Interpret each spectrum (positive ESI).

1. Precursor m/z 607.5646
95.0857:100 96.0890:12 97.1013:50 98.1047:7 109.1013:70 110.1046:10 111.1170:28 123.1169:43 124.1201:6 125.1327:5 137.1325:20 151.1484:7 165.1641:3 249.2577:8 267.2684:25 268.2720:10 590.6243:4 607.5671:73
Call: Composition C39H75O4+; not identified further. Likely class: Glycerolipids. Confidence 1.00. Retention 3936 s.
Peak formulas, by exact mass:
m/z 95.0857 C7H11+
m/z 97.1013 C7H13+
m/z 109.1013 C8H13+
m/z 111.1170 C8H15+
m/z 123.1169 C9H15+
m/z 125.1327 C9H17+
m/z 137.1325 C10H17+
m/z 151.1484 C11H19+
m/z 249.2577 C18H33+
m/z 267.2684 C18H35O+
m/z 607.5671 C39H75O4+ precursor

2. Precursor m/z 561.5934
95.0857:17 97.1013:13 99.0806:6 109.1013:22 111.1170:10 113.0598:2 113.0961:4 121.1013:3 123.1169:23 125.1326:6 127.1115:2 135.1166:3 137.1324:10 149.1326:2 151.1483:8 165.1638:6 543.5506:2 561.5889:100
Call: Fragments with one fitting formula: 165.1638 C12H21+, 151.1483 C11H19+, 149.1326 C11H17+, 137.1324 C10H17+, 135.1166 C10H15+, 125.1326 C9H17+, 123.1169 C9H15+, 121.1013 C9H13+, 111.1170 C8H15+, 109.1013 C8H13+, 97.1013 C7H13+, 95.0857 C7H11+. Formula candidates: C39H77O+ (88% of fragment height). Retention 3912 s.

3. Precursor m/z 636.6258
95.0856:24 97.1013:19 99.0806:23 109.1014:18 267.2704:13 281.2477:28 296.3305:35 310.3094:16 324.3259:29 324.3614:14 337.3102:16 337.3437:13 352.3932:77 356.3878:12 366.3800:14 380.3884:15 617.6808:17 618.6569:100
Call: Tentative composition C41H82NO3+. Confidence 0.85. Retention 3909 s.
Peak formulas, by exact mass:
m/z 95.0856 C7H11+
m/z 97.1013 C7H13+
m/z 99.0806 C6H11O+
m/z 109.1014 C8H13+
m/z 281.2477 C18H33O2+
m/z 296.3305 C20H42N+
m/z 310.3094 C20H40NO+
m/z 324.3259 C21H42NO+
m/z 324.3614 C22H46N+
m/z 337.3102 C22H41O2+
m/z 352.3932 C24H50N+
m/z 356.3878 C23H50NO+
m/z 380.3884 C25H50NO+

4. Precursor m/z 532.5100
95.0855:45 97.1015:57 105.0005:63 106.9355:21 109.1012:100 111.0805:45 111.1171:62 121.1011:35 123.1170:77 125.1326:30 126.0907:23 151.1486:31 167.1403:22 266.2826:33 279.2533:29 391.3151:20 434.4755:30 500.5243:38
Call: Fragments with one fitting formula: 151.1486 C11H19+, 125.1326 C9H17+, 123.1170 C9H15+, 121.1011 C9H13+, 111.1171 C8H15+, 109.1012 C8H13+, 97.1015 C7H13+, 95.0855 C7H11+. Retention 3902 s.

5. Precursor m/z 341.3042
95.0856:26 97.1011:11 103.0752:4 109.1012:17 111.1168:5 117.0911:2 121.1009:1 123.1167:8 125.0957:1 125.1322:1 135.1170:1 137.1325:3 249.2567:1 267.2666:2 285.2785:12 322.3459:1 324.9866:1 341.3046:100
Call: Likely formula C21H40O3 ([M+H]+, ion C21H41O3+). Confidence 0.72. Retention 3939 s.
Peak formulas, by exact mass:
m/z 95.0856 C7H11+
m/z 97.1011 C7H13+
m/z 103.0752 C5H11O2+
m/z 109.1012 C8H13+
m/z 111.1168 C8H15+
m/z 117.0911 C6H13O2+
m/z 121.1009 C9H13+
m/z 123.1167 C9H15+
m/z 125.0957 C8H13O+
m/z 125.1322 C9H17+
m/z 137.1325 C10H17+
m/z 249.2567 C18H33+ (C3H8O3 lost)
m/z 267.2666 C18H35O+ (C3H6O2 lost)
m/z 285.2785 C18H37O2+ (C3H4O lost)
m/z 341.3046 C21H41O3+ precursor

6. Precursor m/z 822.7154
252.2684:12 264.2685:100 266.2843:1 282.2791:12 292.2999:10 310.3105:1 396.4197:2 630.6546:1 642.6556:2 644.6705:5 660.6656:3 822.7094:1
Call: A weak lead: HexCer 44:1;O2, C50H97NO8, [M+H-H2O]+. Confidence 0.51. Retention 3942 s.
Peak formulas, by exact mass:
m/z 252.2684 C17H34N+
m/z 264.2685 C18H34N+
m/z 282.2791 C18H36NO+
m/z 292.2999 C20H38N+
m/z 644.6705 C44H86NO+
m/z 822.7094 C50H96NO7+ precursor

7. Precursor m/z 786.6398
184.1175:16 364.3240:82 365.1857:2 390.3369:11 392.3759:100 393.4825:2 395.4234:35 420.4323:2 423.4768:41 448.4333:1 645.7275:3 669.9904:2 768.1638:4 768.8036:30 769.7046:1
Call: Composition C45H89NO7P+; not identified further. Likely class: Glycerophospholipids. This scan alone may not settle the call. Confidence 0.97. Retention 3926 s.
Peak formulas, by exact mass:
m/z 390.3369 C25H44NO2+
m/z 395.4234 C27H55O+

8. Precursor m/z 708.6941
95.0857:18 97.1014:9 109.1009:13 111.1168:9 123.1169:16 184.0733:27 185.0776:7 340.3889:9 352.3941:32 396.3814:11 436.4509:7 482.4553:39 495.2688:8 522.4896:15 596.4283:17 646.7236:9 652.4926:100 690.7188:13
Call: Fragments with one fitting formula: 123.1169 C9H15+, 111.1168 C8H15+, 109.1009 C8H13+, 97.1014 C7H13+, 95.0857 C7H11+. Retention 3958 s.

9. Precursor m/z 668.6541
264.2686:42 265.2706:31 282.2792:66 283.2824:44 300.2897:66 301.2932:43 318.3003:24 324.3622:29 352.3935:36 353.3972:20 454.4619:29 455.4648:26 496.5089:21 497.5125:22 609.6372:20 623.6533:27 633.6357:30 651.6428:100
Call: Composition C42H86NO4+; not identified further. Retention 3904 s.

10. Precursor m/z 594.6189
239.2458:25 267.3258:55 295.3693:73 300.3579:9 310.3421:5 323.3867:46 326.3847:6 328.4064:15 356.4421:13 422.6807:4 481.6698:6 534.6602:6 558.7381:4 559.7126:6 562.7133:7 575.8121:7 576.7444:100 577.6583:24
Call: Tentative composition C39H80NO2+. This scan alone may not settle the call. Retention 3971 s.

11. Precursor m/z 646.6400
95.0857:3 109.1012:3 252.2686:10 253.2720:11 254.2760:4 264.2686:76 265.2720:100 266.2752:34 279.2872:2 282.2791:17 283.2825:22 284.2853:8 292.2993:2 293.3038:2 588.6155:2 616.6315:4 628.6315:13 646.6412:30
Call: Tentative composition C43H82NO2+. What was isolated is the M+2 isotope of that ion. Retention 3913 s.

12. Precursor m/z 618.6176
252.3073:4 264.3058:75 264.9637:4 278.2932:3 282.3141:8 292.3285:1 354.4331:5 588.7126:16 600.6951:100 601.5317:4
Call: Composition C41H80NO2+; not identified further. This scan alone may not settle the call. Much of the strong signal is not assigned to this ion. Retention 3908 s.

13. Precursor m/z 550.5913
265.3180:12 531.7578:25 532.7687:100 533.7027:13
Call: Tentative composition C37H76NO+. Retention 3957 s.

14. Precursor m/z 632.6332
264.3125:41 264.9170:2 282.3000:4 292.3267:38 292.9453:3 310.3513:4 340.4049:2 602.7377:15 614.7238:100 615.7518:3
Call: Composition C42H82NO2+; not identified further. This scan alone may not settle the call. Much of the strong signal is not assigned to this ion. Retention 3954 s.

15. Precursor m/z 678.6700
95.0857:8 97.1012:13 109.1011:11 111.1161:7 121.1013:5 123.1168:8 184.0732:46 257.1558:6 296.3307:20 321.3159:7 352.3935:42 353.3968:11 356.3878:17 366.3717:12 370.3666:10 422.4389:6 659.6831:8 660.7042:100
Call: Fragments with one fitting formula: 123.1168 C9H15+, 121.1013 C9H13+, 111.1161 C8H15+, 109.1011 C8H13+, 97.1012 C7H13+, 95.0857 C7H11+. Retention 3954 s.

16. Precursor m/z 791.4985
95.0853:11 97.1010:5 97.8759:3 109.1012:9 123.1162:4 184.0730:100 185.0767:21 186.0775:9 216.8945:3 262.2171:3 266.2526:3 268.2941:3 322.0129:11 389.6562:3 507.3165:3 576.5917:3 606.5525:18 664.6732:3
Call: Fragments with one fitting formula: 109.1012 C8H13+, 95.0853 C7H11+. Retention 3949 s.

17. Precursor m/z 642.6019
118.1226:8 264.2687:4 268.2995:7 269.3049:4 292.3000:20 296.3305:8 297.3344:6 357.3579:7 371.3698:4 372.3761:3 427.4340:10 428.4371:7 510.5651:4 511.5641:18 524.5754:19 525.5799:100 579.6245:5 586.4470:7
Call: Tentative composition C39H80NO5+. This scan alone may not settle the call. Retention 3933 s.

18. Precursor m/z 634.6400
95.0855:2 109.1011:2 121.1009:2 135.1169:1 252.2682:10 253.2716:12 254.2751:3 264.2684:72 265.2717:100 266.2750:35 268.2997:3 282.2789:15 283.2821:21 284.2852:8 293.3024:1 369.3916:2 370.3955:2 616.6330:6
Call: Tentative composition C42H82NO2+. What was isolated is the M+2 isotope of that ion. Retention 3963 s.

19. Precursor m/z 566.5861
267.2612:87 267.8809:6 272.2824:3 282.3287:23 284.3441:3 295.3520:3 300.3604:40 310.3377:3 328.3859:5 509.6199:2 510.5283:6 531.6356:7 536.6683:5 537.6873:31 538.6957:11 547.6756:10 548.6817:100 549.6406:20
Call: Tentative composition C37H76NO2+. Much of the strong signal is not assigned to this ion. Retention 3899 s.

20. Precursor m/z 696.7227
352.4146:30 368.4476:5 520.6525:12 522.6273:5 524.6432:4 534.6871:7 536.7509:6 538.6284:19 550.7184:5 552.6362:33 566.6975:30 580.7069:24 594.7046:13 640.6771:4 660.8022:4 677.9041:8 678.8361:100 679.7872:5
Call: Likely inorganic or metal-containing ion. This scan alone may not settle the call. Confidence 0.78. Retention 3963 s.

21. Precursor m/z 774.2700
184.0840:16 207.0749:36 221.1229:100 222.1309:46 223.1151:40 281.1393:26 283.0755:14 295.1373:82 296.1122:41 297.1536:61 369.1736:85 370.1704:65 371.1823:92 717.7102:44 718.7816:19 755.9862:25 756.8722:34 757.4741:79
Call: Likely siloxane background ion. This scan alone may not settle the call. Confidence 0.93. Retention 3933 s.

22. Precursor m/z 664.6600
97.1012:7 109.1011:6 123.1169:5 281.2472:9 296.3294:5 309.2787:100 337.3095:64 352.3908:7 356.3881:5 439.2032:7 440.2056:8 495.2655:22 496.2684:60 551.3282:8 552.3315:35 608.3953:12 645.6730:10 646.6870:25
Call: Tentative composition C43H86NO3+. Confidence 0.60. Retention 3912 s.
Peak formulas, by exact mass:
m/z 97.1012 C7H13+
m/z 109.1011 C8H13+
m/z 123.1169 C9H15+
m/z 281.2472 C18H33O2+
m/z 296.3294 C20H42N+
m/z 309.2787 C20H37O2+
m/z 337.3095 C22H41O2+
m/z 356.3881 C23H50NO+

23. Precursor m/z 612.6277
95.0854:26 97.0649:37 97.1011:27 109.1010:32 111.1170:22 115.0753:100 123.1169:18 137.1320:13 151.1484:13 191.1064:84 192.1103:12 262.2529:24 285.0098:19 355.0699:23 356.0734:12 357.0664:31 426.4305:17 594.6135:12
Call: Fragments with one fitting formula: 151.1484 C11H19+, 137.1320 C10H17+, 123.1169 C9H15+, 111.1170 C8H15+, 109.1010 C8H13+, 97.1011 C7H13+, 95.0854 C7H11+. Retention 3917 s.

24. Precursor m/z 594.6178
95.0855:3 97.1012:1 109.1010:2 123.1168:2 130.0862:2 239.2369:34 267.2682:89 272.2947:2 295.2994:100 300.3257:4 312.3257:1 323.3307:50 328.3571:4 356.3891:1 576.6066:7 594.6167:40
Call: Composition C39H80NO2+; not identified further. This scan alone may not settle the call. Confidence 0.96. Retention 3907 s.
Peak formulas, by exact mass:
m/z 239.2369 C16H31O+
m/z 267.2682 C18H35O+
m/z 295.2994 C20H39O+
m/z 323.3307 C22H43O+
m/z 328.3571 C21H46NO+
m/z 576.6066 C39H78NO+ (H2O lost)
m/z 594.6167 C39H80NO2+ precursor

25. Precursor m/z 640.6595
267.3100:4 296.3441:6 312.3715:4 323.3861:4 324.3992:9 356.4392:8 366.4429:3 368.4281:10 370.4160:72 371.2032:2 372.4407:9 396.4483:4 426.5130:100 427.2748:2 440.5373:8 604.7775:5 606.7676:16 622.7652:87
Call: Tentative composition C41H86NO3+. This scan alone may not settle the call. Retention 3914 s.

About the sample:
Species: Homo sapiens
Mass spectrometer: LTQ Orbitrap Velos
Preparation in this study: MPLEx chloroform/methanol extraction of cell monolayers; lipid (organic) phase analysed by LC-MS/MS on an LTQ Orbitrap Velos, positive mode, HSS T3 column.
Time: 0 h
Method: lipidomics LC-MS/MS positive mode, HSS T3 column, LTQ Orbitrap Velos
Material: primary human airway epithelial cells
Treatment: mock infection
Data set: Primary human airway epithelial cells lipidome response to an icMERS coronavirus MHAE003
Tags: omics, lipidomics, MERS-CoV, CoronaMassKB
